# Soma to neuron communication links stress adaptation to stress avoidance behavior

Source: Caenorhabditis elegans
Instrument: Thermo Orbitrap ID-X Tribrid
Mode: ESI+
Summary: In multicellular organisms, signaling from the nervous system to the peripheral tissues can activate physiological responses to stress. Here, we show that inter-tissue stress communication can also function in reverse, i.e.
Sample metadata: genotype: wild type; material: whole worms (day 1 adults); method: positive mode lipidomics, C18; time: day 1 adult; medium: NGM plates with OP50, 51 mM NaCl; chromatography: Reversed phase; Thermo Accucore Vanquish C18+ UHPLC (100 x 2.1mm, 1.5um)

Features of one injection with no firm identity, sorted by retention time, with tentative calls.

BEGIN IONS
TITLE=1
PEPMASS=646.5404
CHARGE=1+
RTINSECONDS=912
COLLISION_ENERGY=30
325.2731 100 C20H37O3+
327.2882 43 C20H39O3+
121.1009 34 C9H13+
414.1856 27
451.2758 27
424.2007 26
203.1775 26
147.1213 24
171.1168 22 C13H15+
END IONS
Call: Ion C40H72NO5+, likely [M+NH4]+ of C40H68O5; structure open.

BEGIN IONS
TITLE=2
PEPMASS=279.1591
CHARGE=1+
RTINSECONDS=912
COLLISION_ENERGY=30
149.0231 100 C8H5O3+ (C8H18O lost)
232.8668 10
51.9508 10
165.9063 10
END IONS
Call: Tentative composition C16H23O4+.
Structure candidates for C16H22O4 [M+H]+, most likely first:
Diisobutyl phthalate, CC(C)COC(=O)c1ccccc1C(=O)OCC(C)C (26%)
Dibutyl phthalate, CCCCOC(=O)c1ccccc1C(=O)OCCCC (5%)
Octyl hydrogen phthalate, CCCCCCCCOC(=O)c1ccccc1C(=O)O (4%)
none of these (65%)

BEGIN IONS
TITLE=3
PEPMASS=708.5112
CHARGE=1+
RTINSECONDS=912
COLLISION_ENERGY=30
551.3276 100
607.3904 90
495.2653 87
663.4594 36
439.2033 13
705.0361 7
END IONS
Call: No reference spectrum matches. Formula candidates: C44H71NO4P+ (score 0.29, explains 79%).

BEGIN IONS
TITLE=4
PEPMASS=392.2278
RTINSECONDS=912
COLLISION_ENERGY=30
149.0231 100 C8H5O3+
150.0265 45
167.0345 13 C8H7O4+
71.0855 12 C5H11+
57.0697 9 C4H9+
88.1116 9
168.0367 8
99.0441 6 C5H7O2+
192.9910 4
100.8562 4
307.0067 3
END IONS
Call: Tentative composition C18H34NO8+. The call may need more than this one scan. The spectrum may be mixed.

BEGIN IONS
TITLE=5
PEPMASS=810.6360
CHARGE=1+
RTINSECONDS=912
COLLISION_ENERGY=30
184.0731 100 C5H15NO4P+
146.9820 18
628.5630 15
752.5573 13 C43H79NO7P+ (C4H10 lost)
86.0964 9 C5H12N+
627.5326 9 C41H71O4+ (C6H18NO3P lost)
605.5467 7
751.5228 7
END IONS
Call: Ion formula C47H89NO7P+; adduct and structure open. Likely class: Glycerophospholipids. A better scan would help confirm this.

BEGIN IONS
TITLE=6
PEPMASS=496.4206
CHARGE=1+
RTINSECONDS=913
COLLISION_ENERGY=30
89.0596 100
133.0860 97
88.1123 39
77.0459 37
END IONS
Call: Ion formula C26H58NO7+; adduct and structure open. A better scan would help confirm this.

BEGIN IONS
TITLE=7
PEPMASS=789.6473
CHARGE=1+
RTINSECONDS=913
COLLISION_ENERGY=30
184.0732 100 C5H15NO4P+
END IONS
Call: Tentative composition C44H90N2O7P+.

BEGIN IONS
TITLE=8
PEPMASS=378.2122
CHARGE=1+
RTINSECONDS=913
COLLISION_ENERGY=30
99.0440 100 C5H7O2+
113.0598 82 C6H9O2+
97.0645 75 C6H9O+
340.3200 62
END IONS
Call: Tentative composition C17H32NO8+.
